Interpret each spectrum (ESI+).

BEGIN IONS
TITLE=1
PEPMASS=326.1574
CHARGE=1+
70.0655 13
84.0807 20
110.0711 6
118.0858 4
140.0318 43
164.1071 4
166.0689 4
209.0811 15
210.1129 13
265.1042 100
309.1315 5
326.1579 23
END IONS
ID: Low-mass fragments fit 110.0711 C5H8N3+, 84.0807 C5H10N+, 70.0655 C4H8N+. Possible markers: 84.0807 (lysine or pipecolate immonium). Formula candidates: C12H20N7O4+ 0.25. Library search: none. Retention time: 2.3 min.

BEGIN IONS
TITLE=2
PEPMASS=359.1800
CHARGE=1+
70.0653 24 C4H8N+
72.0811 29 C4H10N+
84.0445 14 C4H6NO+
84.0810 37 C5H10N+
86.0967 32 C5H12N+
109.1011 13 C8H13+
111.0552 15 C5H7N2O+
130.0865 31 C6H12NO2+
137.0961 100 C9H13O+
166.1227 26 C10H16NO+
182.0817 14 C9H12NO3+
184.1333 31 C10H18NO2+
200.0917 31 C9H14NO4+
220.1332 60 C13H18NO2+
230.1392 41 C11H20NO4+
238.1442 42 C13H20NO3+
248.1290 15 C14H18NO3+
256.1546 15 C13H22NO4+
277.1555 35 C15H21N2O3+ (CH6O4 lost)
323.1591 15 C16H23N2O5+ (2 H2O lost)
341.1699 14 C16H25N2O6+ (H2O lost)
359.1790 80 C16H27N2O7+ precursor
END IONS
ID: Best ion formula, uncertain: C16H27N2O7+. Estimated probability 0.74. Retention time: 2.3 min.

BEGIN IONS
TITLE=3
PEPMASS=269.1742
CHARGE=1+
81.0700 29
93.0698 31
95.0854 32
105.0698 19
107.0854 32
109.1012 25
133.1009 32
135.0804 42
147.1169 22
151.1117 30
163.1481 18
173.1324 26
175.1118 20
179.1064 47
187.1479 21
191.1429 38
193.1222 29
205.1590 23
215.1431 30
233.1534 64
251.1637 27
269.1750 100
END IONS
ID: Mass differences fit H2O to 251.1637, 2 H2O to 233.1534, 3 H2O to 215.1431, CH2O2 + H2O to 205.1590. Low-mass fragments fit 163.1481 C12H19+, 151.1117 C10H15O+, 147.1169 C11H15+, 135.0804 C9H11O+, 133.1009 C10H13+, 109.1012 C8H13+, 107.0854 C8H11+, 105.0698 C8H9+, 95.0854 C7H11+, 93.0698 C7H9+, 81.0700 C6H9+. Formula: undetermined. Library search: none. Retention time: 2.3 min.

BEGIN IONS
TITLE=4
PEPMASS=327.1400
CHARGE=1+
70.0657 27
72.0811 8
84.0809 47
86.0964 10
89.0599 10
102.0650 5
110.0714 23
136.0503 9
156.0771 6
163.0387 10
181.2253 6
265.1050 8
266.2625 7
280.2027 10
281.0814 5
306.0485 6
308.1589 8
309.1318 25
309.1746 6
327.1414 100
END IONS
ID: Low-mass fragments fit 110.0714 C5H8N3+, 89.0599 C4H9O2+, 86.0964 C5H12N+, 84.0809 C5H10N+, 72.0811 C4H10N+, 70.0657 C4H8N+. Possible markers: 110.0714 (histidine immonium), 89.0599 (polyethylene glycol unit), 86.0964 (leucine or isoleucine immonium). Formula candidates: C12H19N6O5+ 0.46. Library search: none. Retention time: 2.3 min.

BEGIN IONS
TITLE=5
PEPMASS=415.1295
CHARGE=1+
70.0654 6 C4H8N+
84.0810 5 C5H10N+
88.0217 7 C3H6NS+
99.0552 11 C4H7N2O+
132.0480 4 C5H10NOS+ (*NCCSC(=O)CC)
142.0861 10 C7H12NO2+
159.0587 25 C6H11N2OS+
175.0537 9
183.0420 5 C5H12O5P+ (*C(O)C(C)(C)COP(=O)(O)O)
184.0965 14 C9H14NO3+
215.0854 7 C9H15N2O2S+
261.1267 17 C11H21N2O3S+
317.1526 100 C14H25N2O4S+ (*CC(C)(C)C(O)C(=O)NCCC(=O)NCCSC(=O)CC)
318.1558 6
END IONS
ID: Likely CCC(=O)SCCNC(=O)CCNC(=O)C(O)C(C)(C)COP(=O)(O)O (C14H27N2O8PS, [M+H]+). Estimated probability 0.75. Retention time: 2.4 min.
Candidates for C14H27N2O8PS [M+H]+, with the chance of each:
  75% CCC(=O)SCCNC(=O)CCNC(=O)C(O)C(C)(C)COP(=O)(O)O
  25% something else

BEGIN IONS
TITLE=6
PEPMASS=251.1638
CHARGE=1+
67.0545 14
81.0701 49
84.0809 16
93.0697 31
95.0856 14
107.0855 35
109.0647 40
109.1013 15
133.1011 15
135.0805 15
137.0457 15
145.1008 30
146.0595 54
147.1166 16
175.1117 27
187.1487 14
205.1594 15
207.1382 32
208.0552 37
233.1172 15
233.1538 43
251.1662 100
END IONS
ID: Mass differences fit H2O to 233.1538, CH2O2 to 205.1594, CH2O2 + H2O to 187.1487. Low-mass fragments fit 147.1166 C11H15+, 145.1008 C11H13+, 135.0805 C9H11O+, 133.1011 C10H13+, 109.1013 C8H13+, 109.0647 C7H9O+, 107.0855 C8H11+, 95.0856 C7H11+, 93.0697 C7H9+, 84.0809 C5H10N+, 81.0701 C6H9+, 67.0545 C5H7+. Possible markers: 84.0809 (lysine or pipecolate immonium). Formula: undetermined. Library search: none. Retention time: 2.4 min.

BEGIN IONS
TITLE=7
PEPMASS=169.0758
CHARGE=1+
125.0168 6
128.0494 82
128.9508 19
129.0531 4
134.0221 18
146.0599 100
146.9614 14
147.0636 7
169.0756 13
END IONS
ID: Probably not a sample metabolite as such: calcium adduct ion, CaC5H13N4+. Estimated probability 0.74. Retention time: 2.4 min.

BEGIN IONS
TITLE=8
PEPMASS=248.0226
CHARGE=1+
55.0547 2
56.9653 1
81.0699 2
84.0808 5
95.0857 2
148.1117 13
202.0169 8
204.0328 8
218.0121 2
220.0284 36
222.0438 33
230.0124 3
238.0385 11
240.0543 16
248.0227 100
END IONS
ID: Probably not a sample metabolite as such: calcium adduct ion, CaC10H10NO4+. Estimated probability 0.82. Retention time: 2.4 min.

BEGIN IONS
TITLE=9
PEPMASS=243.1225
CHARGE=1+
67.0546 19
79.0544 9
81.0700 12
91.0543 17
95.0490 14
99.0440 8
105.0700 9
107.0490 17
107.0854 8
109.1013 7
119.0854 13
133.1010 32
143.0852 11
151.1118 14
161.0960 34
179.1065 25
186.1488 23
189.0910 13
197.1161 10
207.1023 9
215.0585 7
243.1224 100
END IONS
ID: Mass differences fit 2 H2O to 207.1023, 3 H2O to 189.0910, CH2O2 + H2O to 179.1065, C6H10O5 to 81.0700. Low-mass fragments fit 151.1118 C10H15O+, 133.1010 C10H13+, 119.0854 C9H11+, 109.1013 C8H13+, 107.0854 C8H11+, 107.0490 C7H7O+, 105.0700 C8H9+, 99.0440 C5H7O2+, 95.0490 C6H7O+, 91.0543 C7H7+, 81.0700 C6H9+, 79.0544 C6H7+, 67.0546 C5H7+. Possible markers: 91.0543 (benzyl or tropylium). Formula: undetermined. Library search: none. Retention time: 2.4 min.

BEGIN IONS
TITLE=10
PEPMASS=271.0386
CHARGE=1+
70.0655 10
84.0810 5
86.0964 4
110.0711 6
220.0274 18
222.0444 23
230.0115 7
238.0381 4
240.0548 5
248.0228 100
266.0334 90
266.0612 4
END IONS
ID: Likely metal adduct ion. Estimated probability 0.66. Retention time: 2.4 min.

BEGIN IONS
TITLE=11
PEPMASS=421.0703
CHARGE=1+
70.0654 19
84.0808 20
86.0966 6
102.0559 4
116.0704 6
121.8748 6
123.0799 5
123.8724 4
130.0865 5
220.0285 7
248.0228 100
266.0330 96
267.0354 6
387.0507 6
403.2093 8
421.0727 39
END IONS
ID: Low-mass fragments fit 130.0865 C6H12NO2+, 116.0704 C5H10NO2+, 86.0966 C5H12N+, 84.0808 C5H10N+, 70.0654 C4H8N+. Possible markers: 84.0808 (lysine or pipecolate immonium), 70.0654 (proline immonium). Formula: undetermined. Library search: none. Retention time: 2.4 min.

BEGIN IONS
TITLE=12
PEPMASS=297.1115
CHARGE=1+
70.0654 7
84.0807 10
123.0439 100 C7H7O2+
124.0393 12
137.0595 17 C8H9O2+
149.0596 22 C9H9O2+
173.0591 9 C11H9O2+
187.0753 18 C12H11O2+
197.1283 7
279.1005 11 C18H15O3+ (H2O lost)
279.1683 7
282.0899 4
297.1110 56 C18H17O4+ precursor
END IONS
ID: Likely formula C18H16O4 ([M+H]+, ion C18H17O4+). Estimated probability 0.71. Retention time: 2.4 min.
Candidates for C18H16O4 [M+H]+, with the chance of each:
  40% 5,6,6a,7-tetrahydrobenzo[a]anthracene-3,4,9,10-tetrol, Oc1cc2c(cc1O)CC1CCc3c(ccc(O)c3O)C1=C2
  5% 5,6,11,12-tetrahydrotetracene-1,4,7,10-tetrol, Oc1ccc(O)c2c1CC1=C(C2)Cc2c(O)ccc(O)c2C1
  55% something else

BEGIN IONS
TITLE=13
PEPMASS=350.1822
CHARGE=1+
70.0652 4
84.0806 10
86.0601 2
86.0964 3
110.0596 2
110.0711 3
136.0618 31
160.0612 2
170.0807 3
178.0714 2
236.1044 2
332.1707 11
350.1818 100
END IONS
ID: Formula candidates: C16H24N5O4+ 0.80. Top candidate: [M+H]+ of C16H23N5O4. If C16H24N5O4+: assigned ions: 332.1707 C16H22N5O3+, 178.0714 C7H8N5O+, 170.0807 C8H12NO3+, 136.0618 C5H6N5+, 110.0711 C5H8N3+, 110.0596 C6H8NO+, 86.0964 C5H12N+, 86.0601 C4H8NO+, 84.0806 C5H10N+, 70.0652 C4H8N+. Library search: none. Retention time: 2.4 min.

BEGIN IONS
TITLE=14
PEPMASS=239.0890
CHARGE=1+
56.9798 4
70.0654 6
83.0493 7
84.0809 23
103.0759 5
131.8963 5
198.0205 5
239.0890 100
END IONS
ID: Low-mass fragments fit 103.0759 C5H11O2+, 84.0809 C5H10N+, 83.0493 C5H7O+, 70.0654 C4H8N+. Possible markers: 84.0809 (lysine or pipecolate immonium), 70.0654 (proline immonium). Formula: undetermined. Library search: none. Retention time: 2.4 min.

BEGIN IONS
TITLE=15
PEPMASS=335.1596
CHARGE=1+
55.0546 2 C4H7+
70.0653 4 C4H8N+
84.0806 4 C5H10N+
101.0598 5 C5H9O2+
104.0705 4 C4H10NO2+
120.0808 2 C8H10N+
121.0644 1 C8H9O+
135.0551 4 C7H7N2O+
235.1075 33 C12H15N2O3+
236.1113 2
289.0626 1
289.2012 2
317.1129 2
335.1598 100 C17H23N2O5+ precursor
END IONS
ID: Best ion formula, uncertain: C17H23N2O5+. A better scan would help confirm this. Estimated probability 0.84. Retention time: 2.4 min.

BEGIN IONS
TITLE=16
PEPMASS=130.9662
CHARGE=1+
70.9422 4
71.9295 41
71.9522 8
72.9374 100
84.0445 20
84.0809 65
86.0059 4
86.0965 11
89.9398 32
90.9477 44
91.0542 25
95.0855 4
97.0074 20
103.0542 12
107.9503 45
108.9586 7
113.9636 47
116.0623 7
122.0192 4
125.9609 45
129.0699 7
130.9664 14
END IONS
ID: Likely inorganic or metal-containing ion. Estimated probability 0.80. Retention time: 2.4 min.

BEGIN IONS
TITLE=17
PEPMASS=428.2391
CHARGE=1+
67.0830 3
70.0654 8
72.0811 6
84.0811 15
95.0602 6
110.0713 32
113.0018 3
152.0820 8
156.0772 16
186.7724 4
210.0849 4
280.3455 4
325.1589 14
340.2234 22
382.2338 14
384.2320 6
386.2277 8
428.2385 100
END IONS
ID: Mass differences fit C2H2O to 386.2277, CH2O2 to 382.2338. Formula candidates: C20H34N3O7+ 0.67. Top candidate: [M+H]+ of C20H33N3O7. If C20H34N3O7+: assigned ions: 386.2277 C18H32N3O6+, 382.2338 C19H32N3O5+, 340.2234 C17H30N3O4+, 156.0772 C6H10N3O2+, 152.0820 C7H10N3O+, 110.0713 C5H8N3+, 95.0602 C5H7N2+, 84.0811 C5H10N+, 72.0811 C4H10N+, 70.0654 C4H8N+. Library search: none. Retention time: 2.5 min.

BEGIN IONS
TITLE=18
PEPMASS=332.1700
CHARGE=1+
70.0656 24 C4H8N+
72.0813 22 C4H10N+
84.0813 31 C5H10N+
85.0848 6
86.0967 20 C5H12N+
91.0541 5 C7H7+
100.0393 52 C4H6NO2+
116.0710 9 C5H10NO2+
123.0442 27 C7H7O2+
130.0864 6 C6H12NO2+
146.0447 100 C5H8NO4+
149.0600 7 C9H9O2+
196.1330 5 C11H18NO2+
257.1867 29
268.1929 9
286.1658 9 C14H24NO5+ (CH2O2 lost)
332.1734 17 C15H26NO7+ precursor
END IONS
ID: Likely formula C15H25NO7 ([M+H]+, ion C15H26NO7+). Estimated probability 0.85. Retention time: 2.5 min.

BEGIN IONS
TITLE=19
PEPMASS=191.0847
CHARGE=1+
72.0447 21 C3H6NO+
78.0374 17 C2H8NS+
84.0808 5 C5H10N+
102.0373 18 C4H8NS+ (C3H7NO2 lost)
103.0211 60 C4H7OS+ (C3H8N2O lost)
114.0376 14 C5H8NS+ (C2H7NO2 lost)
114.0549 100 C5H8NO2+ (C2H7NS lost)
120.0477 58 C4H10NOS+ (C3H5NO lost)
131.0644 12 C5H11N2S+ (C2H4O2 lost)
131.0858 15
132.0477 19 C5H10NOS+ (C2H5NO lost)
145.1016 9
146.0599 69
149.0742 52 C5H13N2OS+ (C2H2O lost)
173.0967 9
174.0588 10 C7H12NO2S+ (NH3 lost)
191.0854 31 C7H15N2O2S+ precursor
END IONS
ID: Likely formula C7H14N2O2S ([M+H]+, ion C7H15N2O2S+). Estimated probability 0.81. Retention time: 2.5 min.
Candidates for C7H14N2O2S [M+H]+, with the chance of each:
  24% S-[2-(3-aminopropanoylamino)ethyl] ethanethioate, CC(=O)SCCNC(=O)CCN
  5% 3-acetamido-N-(2-sulfanylethyl)propanamide, CC(=O)NCCC(=O)NCCS
  4% CC(=O)NCCC(=O)SCCN (in silico)
  67% something else

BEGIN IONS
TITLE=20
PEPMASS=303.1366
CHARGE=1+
70.0655 5 C4H8N+
84.0810 10 C5H10N+
86.0966 4 C5H12N+
88.0217 11 C3H6NS+
99.0551 13 C4H7N2O+
99.0805 24 C6H11O+
103.0213 5 C4H7OS+
111.0437 4 C6H7O2+
124.0756 6 C7H10NO+
130.0863 6 C6H12NO2+
132.0472 4 C5H10NOS+
142.0864 13 C7H12NO2+
144.1017 15 C7H14NO2+
144.1386 5 C8H18NO+
159.0584 35 C6H11N2OS+
159.1016 16 C8H15O3+
175.0533 10 C6H11N2O2S+
184.0966 13 C9H14NO3+
201.0688 14 C8H13N2O2S+
268.1895 4
272.1501 4
303.1375 100 C13H23N2O4S+ precursor
END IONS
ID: Likely formula C13H22N2O4S ([M+H]+, ion C13H23N2O4S+). A better scan would help confirm this. Estimated probability 0.71. Retention time: 2.5 min.

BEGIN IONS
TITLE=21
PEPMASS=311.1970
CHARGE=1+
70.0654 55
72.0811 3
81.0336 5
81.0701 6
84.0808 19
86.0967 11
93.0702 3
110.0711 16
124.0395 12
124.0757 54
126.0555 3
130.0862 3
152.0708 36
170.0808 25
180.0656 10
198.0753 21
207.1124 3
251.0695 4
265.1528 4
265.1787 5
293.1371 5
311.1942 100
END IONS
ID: Low-mass fragments fit 152.0708 C8H10NO2+, 126.0555 C6H8NO2+, 124.0757 C7H10NO+, 124.0395 C6H6NO2+, 110.0711 C5H8N3+, 86.0967 C5H12N+, 84.0808 C5H10N+, 81.0701 C6H9+, 81.0336 C5H5O+, 72.0811 C4H10N+, 70.0654 C4H8N+. Possible markers: 110.0711 (histidine immonium), 86.0967 (leucine or isoleucine immonium), 84.0808 (lysine or pipecolate immonium). Formula candidates: C16H27N2O4+ 0.15. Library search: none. Retention time: 2.5 min.

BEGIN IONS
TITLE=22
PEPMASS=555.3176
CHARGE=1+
100.0757 100 C5H10NO+
155.1178 16 C8H15N2O+
171.1495 11 C9H19N2O+
225.0914 5 C15H13O2+
421.2125 7 C25H29N2O4+
537.3066 24 C30H41N4O5+ (H2O lost)
555.3173 36 C30H43N4O6+ precursor
END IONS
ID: Best ion formula, uncertain: C30H43N4O6+. A better scan would help confirm this. Estimated probability 0.69. Retention time: 2.5 min.

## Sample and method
Sample origin: Mus musculus
MS platform: Q Exactive
Extract: methanol-water (1:1)
Latitude and longitude as deposited: 42.06 N, 87.67 W
Method: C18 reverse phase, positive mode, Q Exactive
Sleep: sleep deprivation
Material: stool
Treatment: MV
Strain: C57BL/6N
Time: pre sleep deprivation
Data set: ONR Primary - Stool
